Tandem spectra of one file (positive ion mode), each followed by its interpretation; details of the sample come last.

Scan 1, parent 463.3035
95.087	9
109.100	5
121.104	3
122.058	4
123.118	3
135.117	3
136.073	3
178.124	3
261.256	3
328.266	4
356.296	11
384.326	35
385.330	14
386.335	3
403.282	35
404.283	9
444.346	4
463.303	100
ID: C25H44NaO6+; most likely C25H44O6 as [M+Na]+. No structure assigned. Eluted at 9.5 min.

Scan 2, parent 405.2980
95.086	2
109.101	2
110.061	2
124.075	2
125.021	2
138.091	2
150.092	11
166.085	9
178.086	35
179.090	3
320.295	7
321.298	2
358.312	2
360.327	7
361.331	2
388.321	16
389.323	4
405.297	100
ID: Small ions: 150.092 C9H12NO+, 95.086 C7H11+. Eluted at 9.1 min.

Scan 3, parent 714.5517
233.226	4
245.226	4
250.253	11	C17H32N+
251.256	2
262.253	100	C18H32N+
263.256	20
272.259	6	C16H34NO2+
280.263	13	C18H34NO+
281.267	3
504.478	6	C33H62NO2+
505.482	3
516.478	24	C34H62NO2+
517.482	9
518.491	6
534.489	19	C34H64NO3+
535.492	7
696.540	8	C40H74NO8+ (loss of H2O)
697.545	4
ID: A weak lead: HexCer 34:2;O3, C40H75NO9, [M+H]+. Eluted at 9.9 min.

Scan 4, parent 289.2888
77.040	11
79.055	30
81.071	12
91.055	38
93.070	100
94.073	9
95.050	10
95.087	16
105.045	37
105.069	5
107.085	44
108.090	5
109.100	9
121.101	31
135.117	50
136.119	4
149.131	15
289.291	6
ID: Tentative formulas, best first: C21H37+ (42% of fragment height). If C21H37+: fragments: 109.100 C8H13+, 107.085 C8H11+, 95.087 C7H11+, 93.070 C7H9+, 91.055 C7H7+, 79.055 C6H7+, 77.040 C6H5+. Eluted at 9.2 min.

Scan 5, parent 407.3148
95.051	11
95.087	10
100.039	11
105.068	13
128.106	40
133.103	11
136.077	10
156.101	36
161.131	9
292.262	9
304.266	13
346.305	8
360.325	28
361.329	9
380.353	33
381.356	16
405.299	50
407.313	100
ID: Small ions: 100.039 C4H6NO2+. Eluted at 9.6 min.

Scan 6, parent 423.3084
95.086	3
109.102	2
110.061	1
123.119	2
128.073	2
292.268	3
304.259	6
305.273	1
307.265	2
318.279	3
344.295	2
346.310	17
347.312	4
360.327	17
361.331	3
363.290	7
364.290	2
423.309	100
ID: Composition C23H44NaO5+; not identified further. This ion alone may not settle the call. Eluted at 9.3 min.

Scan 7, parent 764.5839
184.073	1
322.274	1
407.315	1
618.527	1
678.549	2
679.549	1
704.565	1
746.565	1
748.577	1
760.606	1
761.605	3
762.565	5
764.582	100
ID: Precursor loses C2H4O2 to 704.565, C6H10O4 to 618.527. Eluted at 9.8 min.

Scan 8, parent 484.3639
81.071	17
93.070	21	C7H9+
95.086	37	C7H11+
107.086	24	C8H11+
109.102	33	C8H13+
121.101	57
123.117	17	C9H15+
133.101	22	C10H13+
135.116	45
147.117	21	C11H15+
149.133	21	C11H17+
161.133	24	C12H17+
175.148	24	C13H19+
191.179	16
205.195	16	C15H25+
287.274	45	C21H35+
347.294	18	C23H39O2+
429.297	100
ID: C27H50NO6+; most likely C27H46O6 as [M+NH4]+. No structure assigned. Eluted at 9.5 min.
Candidates for C27H46O6 [M+NH4]+, with the chance of each: CCCCCC=CCC=CCCCCCCCC(CC(COC(C)=O)OC(C)=O)OC(C)=O (in silico) (0.06) | CC(=O)OCCC(CCCC1(C)C(C)CCC2(C)C(COC(C)=O)CCCC12)COC(C)=O (in silico) (0.03) | none of these (0.91)

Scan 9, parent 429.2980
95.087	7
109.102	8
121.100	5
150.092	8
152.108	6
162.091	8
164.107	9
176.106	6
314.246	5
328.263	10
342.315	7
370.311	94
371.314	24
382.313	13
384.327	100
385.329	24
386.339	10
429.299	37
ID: Small ions: 152.108 C9H14NO+, 150.092 C9H12NO+. Eluted at 9.2 min.

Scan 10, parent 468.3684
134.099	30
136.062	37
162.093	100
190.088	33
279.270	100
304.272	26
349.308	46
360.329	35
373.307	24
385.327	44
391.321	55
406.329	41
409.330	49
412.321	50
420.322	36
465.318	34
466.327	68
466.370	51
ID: Tentative composition C27H50NO5+. Eluted at 9.2 min.

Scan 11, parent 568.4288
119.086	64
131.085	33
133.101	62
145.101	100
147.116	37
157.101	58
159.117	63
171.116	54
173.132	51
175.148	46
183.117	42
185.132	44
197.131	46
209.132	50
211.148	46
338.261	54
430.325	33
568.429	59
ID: Small ions: 173.132 C13H17+, 159.117 C12H15+, 157.101 C12H13+, 145.101 C11H13+, 133.101 C10H13+, 131.085 C10H11+, 119.086 C9H11+. Eluted at 9.7 min.

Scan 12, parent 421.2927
83.086	2	C6H11+
95.050	3	C6H7O+
95.086	3	C7H11+
97.102	3	C7H13+
121.101	2
135.118	3
241.254	5	C16H33O+
277.255	4
280.270	2
295.265	2	C19H35O2+
301.250	2	C19H34NaO+
344.294	3
361.271	9	C21H38NaO3+ (loss of C2H4O2)
362.273	2
363.287	3	C21H40NaO3+ (loss of C2H2O2)
372.321	3
404.315	2
421.292	100	C23H42NaO5+ precursor
ID: Tentative composition C23H42NaO5+. Eluted at 9.0 min.

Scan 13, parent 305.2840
81.034	28	C5H5O+
81.073	27
91.055	22	C7H7+
95.050	100	C6H7O+
95.086	58	C7H11+
105.069	31	C8H9+
107.085	21	C8H11+
109.100	24	C8H13+
119.085	25
121.102	27
123.079	21
131.084	22
133.102	33	C10H13+
135.115	29
145.102	19	C11H13+
147.116	24	C11H15+
303.269	21
305.283	38	C21H37O+ precursor
ID: Tentative composition C21H37O+. Eluted at 9.4 min.

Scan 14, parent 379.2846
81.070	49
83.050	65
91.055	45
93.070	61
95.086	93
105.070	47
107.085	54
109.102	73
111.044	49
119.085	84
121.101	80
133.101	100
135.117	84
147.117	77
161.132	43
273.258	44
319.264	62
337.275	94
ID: Precursor loses C2H2O to 337.275, C2H4O2 to 319.264. Tentative formulas, best first: C23H39O4+ (81% of fragment height). If C23H39O4+: main product ions: 337.275 C21H37O3+, 319.264 C21H35O2+, 273.258 C20H33+, 161.132 C12H17+, 147.117 C11H15+, 133.101 C10H13+, 119.085 C9H11+, 111.044 C6H7O2+, 109.102 C8H13+, 107.085 C8H11+, 105.070 C8H9+, 95.086 C7H11+, 93.070 C7H9+, 91.055 C7H7+, 83.050 C5H7O+, 81.070 C6H9+. Eluted at 9.1 min.

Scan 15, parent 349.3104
67.056	25
79.055	30	C6H7+
81.034	61	C5H5O+
81.071	67	C6H9+
91.055	34	C7H7+
93.070	44	C7H9+
95.086	100	C7H11+
105.070	32	C8H9+
107.086	38	C8H11+
109.101	56	C8H13+
119.086	38	C9H11+
121.101	41
131.086	37	C10H11+
133.101	43	C10H13+
135.117	32
145.101	28	C11H13+
147.117	24	C11H15+
349.311	29	C23H41O2+ precursor
ID: Composition C23H41O2+; not identified further. Likely class: Fatty Acyls. Eluted at 8.9 min.

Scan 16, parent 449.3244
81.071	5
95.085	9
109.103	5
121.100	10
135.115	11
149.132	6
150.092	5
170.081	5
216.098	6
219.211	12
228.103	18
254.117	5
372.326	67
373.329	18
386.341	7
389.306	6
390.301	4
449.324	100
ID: Small ions: 170.081 C8H12NO3+, 150.092 C9H12NO+, 95.085 C7H11+. Eluted at 9.5 min.

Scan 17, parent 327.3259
67.056	10
69.071	6
79.056	5
81.071	46	C6H9+
83.086	15	C6H11+
85.067	5
93.069	7	C7H9+
95.086	100	C7H11+
96.089	6
97.102	17	C7H13+
107.086	11	C8H11+
109.101	53	C8H13+
110.105	8
111.118	8	C8H15+
121.101	14
123.117	20	C9H15+
135.116	8
137.133	5	C10H17+
ID: C21H43O2+; most likely C21H42O2 as [M+H]+. No structure assigned. Eluted at 8.9 min.
Candidates for C21H42O2 [M+H]+, with the chance of each: henicos-12-ene-1,2-diol, CCCCCCCCC=CCCCCCCCCCC(O)CO (0.07) | 10-hydroxyhenicosan-2-one, CCCCCCCCCCCC(O)CCCCCCCC(C)=O (0.03) | none of these (0.90)

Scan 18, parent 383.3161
67.055	2
81.070	5	C6H9+
87.044	2
95.050	48	C6H7O+
95.086	8	C7H11+
96.054	3
105.070	2
109.102	5	C8H13+
113.060	100	C6H9O2+
114.063	6
123.117	3
133.101	3
135.116	2
147.117	3
305.284	67	C21H37O+ (loss of C2H6O3)
306.286	11
323.295	40	C21H39O2+ (loss of C2H4O2)
324.298	7
ID: C23H43O4+; most likely C23H42O4 as [M+H]+. No structure assigned. Eluted at 9.4 min.
Candidates for C23H42O4 [M+H]+, with the chance of each: [(E)-2-hydroxy-4-oxohenicos-5-enyl] acetate, CCCCCCCCCCCCCCCC=CC(=O)CC(O)COC(C)=O (0.31) | [(2R,3R,4R)-4-hexadecyl-2-methyl-5-oxooxolan-3-yl] acetate, CCCCCCCCCCCCCCCCC1C(=O)OC(C)C1OC(C)=O (0.04) | Plakevulin A, CCCCCCCCCCCCCCCCC1(O)C=CC(O)C1C(=O)OC (0.04) | none of these (0.61)

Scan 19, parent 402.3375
80.050	2
122.096	8	C8H12N+
134.096	10	C9H12N+
136.111	9	C9H14N+
138.055	1
148.113	2
152.106	3
168.101	7	C9H14NO2+
176.144	2
180.102	69	C10H14NO2+
181.104	5
194.117	3
220.133	2
302.284	2
314.285	3	C22H36N+ (loss of C4H8O2)
356.331	43	C25H42N+ (loss of CH2O2)
357.335	12
402.337	100	C26H44NO2+ precursor
ID: C26H44NO2+; most likely C26H43NO2 as [M+H]+. No structure assigned. Eluted at 9.7 min.

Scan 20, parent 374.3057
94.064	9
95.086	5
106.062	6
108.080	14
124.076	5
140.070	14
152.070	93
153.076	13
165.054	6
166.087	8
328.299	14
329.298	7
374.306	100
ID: Precursor loses CH2O2 to 328.299. Small ions: 166.087 C9H12NO2+, 124.076 C7H10NO+, 108.080 C7H10N+, 95.086 C7H11+. Eluted at 9.3 min.

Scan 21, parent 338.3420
83.086	41	C6H11+
95.086	34	C7H11+
97.065	32	C6H9O+
97.101	62	C7H13+
100.077	44	C5H10NO+
107.086	43	C8H11+
109.101	32	C8H13+
111.081	40	C7H11O+
111.117	32	C8H15+
114.092	49	C6H12NO+
121.101	51
125.096	35	C8H13O+
128.106	36	C7H14NO+
135.116	76
149.132	51	C11H17+
303.304	47	C22H39+ (loss of H2O + NH3)
321.316	39	C22H41O+ (loss of NH3)
338.343	100	C22H44NO+ precursor
ID: A weak lead: FA 22:1 amide, C22H43NO, [M+H]+. Eluted at 9.7 min.

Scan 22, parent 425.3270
81.071	44	C6H9+
93.070	46	C7H9+
95.086	76	C7H11+
105.070	23	C8H9+
107.085	48	C8H11+
109.101	52	C8H13+
119.086	32	C9H11+
121.101	100
123.117	23	C9H15+
133.101	58	C10H13+
135.117	77
147.117	46	C11H15+
149.132	41	C11H17+
161.132	32	C12H17+
175.148	29	C13H19+
287.273	43	C21H35+
344.295	41
345.298	20
ID: C25H45O5+; most likely C25H44O5 as [M+H]+. No structure assigned. Eluted at 9.0 min.

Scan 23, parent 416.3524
80.051	3
94.066	5	C6H8N+
106.065	4	C7H8N+
134.096	2	C9H12N+
136.112	7	C9H14N+
138.055	23	C7H8NO2+
148.111	5
150.128	7	C10H16N+
182.118	8	C10H16NO2+
194.117	47	C11H16NO2+
195.121	6
314.284	9	C22H36N+
315.286	3
328.300	7	C23H38N+ (loss of C4H8O2)
360.291	4	C23H38NO2+ (loss of C4H8)
370.347	24	C26H44N+ (loss of CH2O2)
371.350	7
416.353	100	C27H46NO2+ precursor
ID: C27H46NO2+; most likely C27H45NO2 as [M+H]+. No structure assigned. Eluted at 9.9 min.

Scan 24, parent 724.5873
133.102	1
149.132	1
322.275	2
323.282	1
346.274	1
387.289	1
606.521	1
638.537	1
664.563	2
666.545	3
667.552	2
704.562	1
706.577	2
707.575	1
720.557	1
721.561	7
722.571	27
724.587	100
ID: Tentative composition C46H78NO5+. Eluted at 9.7 min.

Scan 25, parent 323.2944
67.056	6
69.071	5	C5H9+
81.071	26
83.087	8	C6H11+
91.055	6	C7H7+
93.071	7
95.050	38	C6H7O+
95.086	45	C7H11+
96.053	5
97.101	9	C7H13+
105.070	5	C8H9+
109.101	27	C8H13+
113.060	100	C6H9O2+
114.063	6
123.116	9	C9H15+
133.100	6
135.116	6
277.251	7
ID: C21H39O2+; most likely C21H38O2 as [M+H]+. No structure assigned. Eluted at 8.9 min.
Candidates for C21H38O2 [M+H]+, with the chance of each: pentadecyl (2E,4E)-hexa-2,4-dienoate, CC=CC=CC(=O)OCCCCCCCCCCCCCCC (0.18) | none of these (0.82)

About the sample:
Source given for the study: food metagenome
Mass spectrometer: maXis
Method: dilution 1x
Material: avocado
Study: GFOP - subsets - Qemistree
Keywords: food, global foodomics
